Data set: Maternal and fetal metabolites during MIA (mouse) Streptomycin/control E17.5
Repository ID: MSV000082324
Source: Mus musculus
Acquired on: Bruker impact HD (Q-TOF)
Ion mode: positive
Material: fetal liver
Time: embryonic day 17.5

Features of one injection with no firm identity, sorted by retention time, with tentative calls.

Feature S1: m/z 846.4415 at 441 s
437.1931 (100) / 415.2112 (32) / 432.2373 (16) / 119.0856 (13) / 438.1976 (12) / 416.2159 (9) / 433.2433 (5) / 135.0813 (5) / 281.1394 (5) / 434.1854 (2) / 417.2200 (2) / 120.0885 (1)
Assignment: Ion formula probably C48H64NO12+. This ion alone may not settle the call.
Peak assignments: 119.0856 = C9H11+; 135.0813 = C9H11O+; 281.1394 = C15H21O5+; 415.2112 = C24H31O6+; 432.2373 = C24H34NO6+; 437.1931 = C33H25O+

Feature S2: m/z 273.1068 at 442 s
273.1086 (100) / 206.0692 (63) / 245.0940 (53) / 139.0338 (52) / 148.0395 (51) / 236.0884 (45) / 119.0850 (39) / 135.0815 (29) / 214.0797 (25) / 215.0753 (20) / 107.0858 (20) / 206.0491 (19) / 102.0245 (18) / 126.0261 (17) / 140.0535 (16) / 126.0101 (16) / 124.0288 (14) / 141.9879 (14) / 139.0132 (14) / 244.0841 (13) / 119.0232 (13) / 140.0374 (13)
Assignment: Low-mass fragments fit 139.0132 C5H3N2O3+, 135.0815 C9H11O+, 107.0858 C8H11+.

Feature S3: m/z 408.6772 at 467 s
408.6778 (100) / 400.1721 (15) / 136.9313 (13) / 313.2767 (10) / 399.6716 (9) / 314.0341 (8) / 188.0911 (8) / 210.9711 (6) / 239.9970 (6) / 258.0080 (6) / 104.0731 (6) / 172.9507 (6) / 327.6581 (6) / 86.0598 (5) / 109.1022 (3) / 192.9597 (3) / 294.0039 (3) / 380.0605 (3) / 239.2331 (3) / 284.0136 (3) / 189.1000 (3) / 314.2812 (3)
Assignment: Low-mass fragments fit 109.1022 C8H13+, 86.0598 C4H8NO+.

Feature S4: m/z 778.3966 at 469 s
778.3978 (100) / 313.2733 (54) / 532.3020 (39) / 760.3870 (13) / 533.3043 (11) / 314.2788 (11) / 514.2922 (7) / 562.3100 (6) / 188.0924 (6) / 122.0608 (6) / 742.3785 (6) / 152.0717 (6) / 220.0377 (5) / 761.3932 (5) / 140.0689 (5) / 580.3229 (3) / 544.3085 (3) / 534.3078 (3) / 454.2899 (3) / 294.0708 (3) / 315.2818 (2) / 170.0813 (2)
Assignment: Mass differences fit H2O to 760.3870, 2 H2O to 742.3785. Low-mass fragments fit 152.0717 C8H10NO2+.

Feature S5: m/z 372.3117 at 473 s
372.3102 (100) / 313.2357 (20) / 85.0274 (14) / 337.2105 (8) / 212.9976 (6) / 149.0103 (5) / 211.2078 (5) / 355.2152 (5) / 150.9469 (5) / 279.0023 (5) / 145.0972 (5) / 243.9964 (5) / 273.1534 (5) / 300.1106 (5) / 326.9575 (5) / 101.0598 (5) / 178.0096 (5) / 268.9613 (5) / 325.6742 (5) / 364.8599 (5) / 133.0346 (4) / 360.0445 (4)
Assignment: Ion formula probably C21H42NO4+.

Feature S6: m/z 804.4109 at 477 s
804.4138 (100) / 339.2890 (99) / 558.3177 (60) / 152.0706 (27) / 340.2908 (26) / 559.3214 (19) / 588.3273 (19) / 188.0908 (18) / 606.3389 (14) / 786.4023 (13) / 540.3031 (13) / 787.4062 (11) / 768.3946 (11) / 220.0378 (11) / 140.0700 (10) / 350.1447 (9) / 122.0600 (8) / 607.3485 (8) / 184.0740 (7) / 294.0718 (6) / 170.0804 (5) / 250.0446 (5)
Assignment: Mass differences fit H2O to 786.4023, 2 H2O to 768.3946.

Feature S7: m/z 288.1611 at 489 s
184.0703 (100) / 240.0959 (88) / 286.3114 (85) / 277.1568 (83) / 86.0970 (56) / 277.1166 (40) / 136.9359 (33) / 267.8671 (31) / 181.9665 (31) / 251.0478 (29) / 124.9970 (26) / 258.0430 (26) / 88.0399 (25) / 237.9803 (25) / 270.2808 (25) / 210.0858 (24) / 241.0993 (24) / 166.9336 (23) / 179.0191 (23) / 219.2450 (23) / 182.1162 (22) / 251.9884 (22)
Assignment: Low-mass fragments fit 88.0399 C3H6NO2+, 86.0970 C5H12N+.

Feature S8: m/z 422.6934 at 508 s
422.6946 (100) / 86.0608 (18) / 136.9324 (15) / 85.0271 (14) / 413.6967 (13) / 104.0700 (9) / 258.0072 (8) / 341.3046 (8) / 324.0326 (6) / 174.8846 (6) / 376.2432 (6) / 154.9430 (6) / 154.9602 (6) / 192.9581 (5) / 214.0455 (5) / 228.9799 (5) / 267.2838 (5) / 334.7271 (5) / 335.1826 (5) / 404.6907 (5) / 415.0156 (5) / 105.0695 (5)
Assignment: Low-mass fragments fit 104.0700 C4H10NO2+, 86.0608 C4H8NO+.

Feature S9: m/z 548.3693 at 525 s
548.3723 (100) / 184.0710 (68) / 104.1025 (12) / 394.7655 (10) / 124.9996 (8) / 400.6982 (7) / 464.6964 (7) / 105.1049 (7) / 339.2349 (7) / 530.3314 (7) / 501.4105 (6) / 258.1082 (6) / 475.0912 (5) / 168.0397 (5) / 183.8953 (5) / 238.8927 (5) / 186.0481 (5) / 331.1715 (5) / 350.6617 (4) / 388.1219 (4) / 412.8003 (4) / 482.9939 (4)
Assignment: Composition C28H55NO7P+; not identified further.

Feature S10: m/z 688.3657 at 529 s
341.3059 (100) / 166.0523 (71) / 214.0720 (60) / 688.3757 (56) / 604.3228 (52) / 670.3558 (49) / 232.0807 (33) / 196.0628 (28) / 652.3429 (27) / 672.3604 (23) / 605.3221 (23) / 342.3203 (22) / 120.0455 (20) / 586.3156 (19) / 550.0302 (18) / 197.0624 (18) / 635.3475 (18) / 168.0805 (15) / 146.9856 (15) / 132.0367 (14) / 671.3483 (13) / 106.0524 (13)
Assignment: Mass differences fit H2O to 670.3558, 2 H2O to 652.3429.

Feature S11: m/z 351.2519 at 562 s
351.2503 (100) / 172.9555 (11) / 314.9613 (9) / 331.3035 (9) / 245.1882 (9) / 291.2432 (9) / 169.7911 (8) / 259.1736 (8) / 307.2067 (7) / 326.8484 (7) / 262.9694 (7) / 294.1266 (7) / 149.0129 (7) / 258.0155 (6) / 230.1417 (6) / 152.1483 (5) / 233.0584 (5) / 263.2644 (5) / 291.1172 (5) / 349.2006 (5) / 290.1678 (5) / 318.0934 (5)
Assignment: Composition C19H36NaO4+; not identified further. This ion alone may not settle the call.

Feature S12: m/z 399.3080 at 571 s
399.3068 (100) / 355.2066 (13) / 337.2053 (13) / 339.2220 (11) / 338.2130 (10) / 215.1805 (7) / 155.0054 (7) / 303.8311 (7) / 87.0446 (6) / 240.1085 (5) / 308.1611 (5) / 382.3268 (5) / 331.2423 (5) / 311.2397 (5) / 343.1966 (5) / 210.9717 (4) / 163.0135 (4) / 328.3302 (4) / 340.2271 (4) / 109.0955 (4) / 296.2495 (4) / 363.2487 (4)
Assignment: Low-mass fragments fit 87.0446 C4H7O2+.

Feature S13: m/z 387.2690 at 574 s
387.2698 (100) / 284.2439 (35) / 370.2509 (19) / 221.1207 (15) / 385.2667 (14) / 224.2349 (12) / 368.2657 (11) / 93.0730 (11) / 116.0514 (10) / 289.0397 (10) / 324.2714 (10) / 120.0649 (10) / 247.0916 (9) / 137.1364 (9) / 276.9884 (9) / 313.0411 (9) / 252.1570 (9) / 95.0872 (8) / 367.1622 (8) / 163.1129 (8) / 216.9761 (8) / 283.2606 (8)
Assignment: Low-mass fragments fit 163.1129 C11H15O+, 120.0649 C4H10NO3+.

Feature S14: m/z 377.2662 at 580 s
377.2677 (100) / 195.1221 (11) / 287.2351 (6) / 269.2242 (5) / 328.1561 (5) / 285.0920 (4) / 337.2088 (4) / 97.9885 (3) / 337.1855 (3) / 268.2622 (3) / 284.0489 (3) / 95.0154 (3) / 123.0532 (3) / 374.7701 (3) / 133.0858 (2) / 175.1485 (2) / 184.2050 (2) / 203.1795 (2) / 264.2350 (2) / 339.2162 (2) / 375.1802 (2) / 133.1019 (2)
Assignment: Composition C21H38NaO4+; not identified further. This ion alone may not settle the call.

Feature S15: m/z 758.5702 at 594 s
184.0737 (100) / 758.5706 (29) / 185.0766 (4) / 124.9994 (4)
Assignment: Tentatively the lipid PC 34:2 (C42H80NO8P, [M+H]+).
Peak assignments: 184.0737 = C5H15NO4P+; 758.5706 = C42H81NO8P+ precursor
